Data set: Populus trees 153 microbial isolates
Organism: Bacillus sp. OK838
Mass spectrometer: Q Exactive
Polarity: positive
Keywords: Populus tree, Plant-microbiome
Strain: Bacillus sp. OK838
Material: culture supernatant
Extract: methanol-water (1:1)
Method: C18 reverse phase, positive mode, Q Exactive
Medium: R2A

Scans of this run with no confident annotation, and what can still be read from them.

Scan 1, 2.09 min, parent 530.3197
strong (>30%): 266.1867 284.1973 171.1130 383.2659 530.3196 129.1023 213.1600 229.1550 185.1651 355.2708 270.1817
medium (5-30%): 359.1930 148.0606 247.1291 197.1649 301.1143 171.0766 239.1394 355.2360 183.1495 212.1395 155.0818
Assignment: Small ions: 171.1130 C8H15N2O2+, 171.0766 C7H11N2O3+, 155.0818 C7H11N2O2+, 148.0606 C5H10NO4+.

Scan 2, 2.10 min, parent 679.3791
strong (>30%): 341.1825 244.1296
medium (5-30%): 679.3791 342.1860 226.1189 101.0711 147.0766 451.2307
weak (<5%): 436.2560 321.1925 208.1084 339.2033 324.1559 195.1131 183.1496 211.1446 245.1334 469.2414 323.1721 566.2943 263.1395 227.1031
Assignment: Tentative composition C31H51N8O9+. Confidence 0.68.
Annotated peaks: 679.3791 C31H51N8O9+ (precursor) | 451.2307 C20H31N6O6+ | 244.1296 C10H18N3O4+ | 226.1189 C10H16N3O3+ | 147.0766 C5H11N2O3+ | 101.0711 C4H9N2O+

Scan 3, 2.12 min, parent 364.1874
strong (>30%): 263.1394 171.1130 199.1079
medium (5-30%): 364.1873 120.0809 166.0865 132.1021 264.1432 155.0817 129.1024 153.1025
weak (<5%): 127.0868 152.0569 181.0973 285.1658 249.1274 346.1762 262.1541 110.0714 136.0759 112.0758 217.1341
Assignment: Likely Thr-Pro-Phe, CC(O)C(N)C(=O)N1CCCC1C(=O)NC(Cc1ccccc1)C(=O)O or a close isomer (C18H25N3O5, [M+H]+). Confidence 0.74.
Annotated peaks: 364.1873 C18H26N3O5+ (precursor) | 263.1394 C14H19N2O3+ | 199.1079 C9H15N2O3+ | 171.1130 C8H15N2O2+ | 166.0865 C9H12NO2+ | 155.0817 C7H11N2O2+ | 153.1025 C8H13N2O+ | 132.1021 C6H14NO2+ | 127.0868 C6H11N2O+
Candidates for C18H25N3O5 [M+H]+, with the chance of each: Thr-Pro-Phe, CC(O)C(N)C(=O)N1CCCC1C(=O)NC(Cc1ccccc1)C(=O)O: 74% | none of these: 26%

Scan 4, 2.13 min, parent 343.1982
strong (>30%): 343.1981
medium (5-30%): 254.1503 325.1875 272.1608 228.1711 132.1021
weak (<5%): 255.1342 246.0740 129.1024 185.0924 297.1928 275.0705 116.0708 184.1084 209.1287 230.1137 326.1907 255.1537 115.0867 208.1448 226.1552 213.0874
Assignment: Tentative composition C15H27N4O5+. Confidence 0.81.
Annotated peaks: 343.1981 C15H27N4O5+ (precursor) | 325.1875 C15H25N4O4+ (H2O lost) | 297.1928 C14H25N4O3+ (CH2O2 lost) | 272.1608 C12H22N3O4+ (C3H5NO lost) | 255.1342 C12H19N2O4+ (C3H8N2O lost) | 254.1503 C12H20N3O3+ (C3H7NO2 lost) | 230.1137 C9H16N3O4+ | 228.1711 C11H22N3O2+ | 226.1552 C11H20N3O2+ | 213.0874 C9H13N2O4+ | 209.1287 C11H17N2O2+ | 208.1448 C11H18N3O+ | 185.0924 C8H13N2O3+ | 184.1084 C8H14N3O2+ | 132.1021 C6H14NO2+ | 116.0708 C5H10NO2+ | 115.0867 C5H11N2O+

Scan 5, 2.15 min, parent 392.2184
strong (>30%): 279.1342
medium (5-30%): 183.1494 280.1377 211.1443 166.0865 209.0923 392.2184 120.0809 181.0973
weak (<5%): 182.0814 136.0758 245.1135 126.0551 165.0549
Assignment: Tentatively Ile-Pro-Tyr, CCC(C)C(N)C(=O)N1CCCC1C(=O)NC(Cc1ccc(O)cc1)C(=O)O or a related isomer (C20H29N3O5, [M+H]+). Likely class: Carboxylic acids and derivatives. Confidence 0.52.
Annotated peaks: 392.2184 C20H30N3O5+ (precursor) | 279.1342 C14H19N2O4+ | 211.1443 C11H19N2O2+ | 209.0923 C10H13N2O3+ | 183.1494 C10H19N2O+ | 181.0973 C9H13N2O2+ | 166.0865 C9H12NO2+
Candidates for C20H29N3O5 [M+H]+, with the chance of each: Ile-Pro-Tyr, CCC(C)C(N)C(=O)N1CCCC1C(=O)NC(Cc1ccc(O)cc1)C(=O)O: 16% | Leu-Pro-Tyr, CC(C)CC(N)C(=O)N1CCCC1C(=O)NC(Cc1ccc(O)cc1)C(=O)O: 11% | none of these: 73%

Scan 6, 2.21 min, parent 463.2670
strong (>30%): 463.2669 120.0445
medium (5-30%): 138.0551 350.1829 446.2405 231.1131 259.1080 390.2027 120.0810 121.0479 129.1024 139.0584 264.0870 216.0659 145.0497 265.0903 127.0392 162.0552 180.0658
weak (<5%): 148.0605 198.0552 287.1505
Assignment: Tentative composition C22H35N6O5+. This scan alone may not settle the call. Confidence 0.77.
Annotated peaks: 463.2669 C22H35N6O5+ (precursor) | 446.2405 C22H32N5O5+ (NH3 lost) | 390.2027 C20H28N3O5+ (C2H7N3 lost) | 350.1829 C16H24N5O4+ | 287.1505 C15H19N4O2+ | 264.0870 C13H14NO5+ | 259.1080 C14H15N2O3+ | 231.1131 C13H15N2O2+ | 216.0659 C12H10NO3+ | 198.0552 C12H8NO2+ | 180.0658 C9H10NO3+ | 162.0552 C9H8NO2+ | 148.0605 C5H10NO4+ | 145.0497 C6H9O4+ | 138.0551 C7H8NO2+ | 127.0392 C6H7O3+ | 120.0445 C7H6NO+

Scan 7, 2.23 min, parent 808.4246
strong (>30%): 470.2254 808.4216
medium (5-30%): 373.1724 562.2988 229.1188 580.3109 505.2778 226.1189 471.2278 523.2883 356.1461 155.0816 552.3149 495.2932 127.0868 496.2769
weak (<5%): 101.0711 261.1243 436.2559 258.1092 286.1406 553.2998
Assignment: Small ions: 155.0816 C7H11N2O2+, 127.0868 C6H11N2O+.

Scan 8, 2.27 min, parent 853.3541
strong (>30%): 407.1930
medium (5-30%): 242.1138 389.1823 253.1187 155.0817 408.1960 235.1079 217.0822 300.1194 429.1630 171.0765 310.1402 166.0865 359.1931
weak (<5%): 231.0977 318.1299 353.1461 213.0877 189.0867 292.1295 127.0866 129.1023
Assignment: Tentative composition C36H53N8O16+. Confidence 0.53.
Annotated peaks: 318.1299 C12H20N3O7+ | 300.1194 C12H18N3O6+ | 253.1187 C12H17N2O4+ | 242.1138 C10H16N3O4+ | 235.1079 C12H15N2O3+ | 231.0977 C9H15N2O5+ | 217.0822 C8H13N2O5+ | 171.0765 C7H11N2O3+ | 166.0865 C9H12NO2+ | 155.0817 C7H11N2O2+
